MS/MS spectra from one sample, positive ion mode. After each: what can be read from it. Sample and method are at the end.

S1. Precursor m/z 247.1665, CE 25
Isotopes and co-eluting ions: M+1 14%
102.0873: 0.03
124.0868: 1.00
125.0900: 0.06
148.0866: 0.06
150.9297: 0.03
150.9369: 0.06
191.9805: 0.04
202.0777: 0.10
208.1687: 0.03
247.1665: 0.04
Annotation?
Possibly a dimer of the ion at 124.0868. Low-mass fragments fit 148.0866 C8H10N3+, 124.0868 C6H10N3+. Ranked ion formulas (unconfirmed): C12H19N6+ (44% of fragment height). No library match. It comes off at 1617 s.

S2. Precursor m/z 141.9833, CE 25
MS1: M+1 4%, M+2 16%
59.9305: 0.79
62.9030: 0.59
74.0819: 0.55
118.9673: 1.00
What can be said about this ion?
Reads as inorganic or metal-containing ion. It comes off at 1636 s.

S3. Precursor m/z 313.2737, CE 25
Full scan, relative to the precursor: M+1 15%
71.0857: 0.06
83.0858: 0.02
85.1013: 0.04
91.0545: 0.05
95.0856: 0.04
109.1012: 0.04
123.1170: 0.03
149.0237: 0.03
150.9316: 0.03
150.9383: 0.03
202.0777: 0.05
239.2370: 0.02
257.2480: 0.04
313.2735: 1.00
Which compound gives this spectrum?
Tentative composition C19H37O3+. It comes off at 1648 s.
Peaks: 313.2735 = C19H37O3+ (precursor); 257.2480 = C16H33O2+; 239.2370 = C16H31O+; 123.1170 = C9H15+; 109.1012 = C8H13+; 95.0856 = C7H11+; 91.0545 = C7H7+; 85.1013 = C6H13+; 83.0858 = C6H11+; 71.0857 = C5H11+
Possible structures for C19H36O3 [M+H]+ (probability): Glycidyl Palmitate, CCCCCCCCCCCCCCCC(=O)OCC1CO1 (0.11); oxiran-2-ylmethyl 2-hexyldecanoate, CCCCCCCCC(CCCCCC)C(=O)OCC1CO1 (0.03); something else (0.86)

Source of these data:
Source: Homo sapiens
Mass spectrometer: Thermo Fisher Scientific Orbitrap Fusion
Sample metadata: clinical group: maternal vitamin D sufficient (25-D >45 ng/mL); extract: methanol; material: infant stool; chromatography: Reversed phase; Phenomenex Luna C18 (100 mm x 1 mm, 3-micron, 100 angstrom Pore); sample source: Infant Stool MS Ionization; vitamin d status: High
Dataset: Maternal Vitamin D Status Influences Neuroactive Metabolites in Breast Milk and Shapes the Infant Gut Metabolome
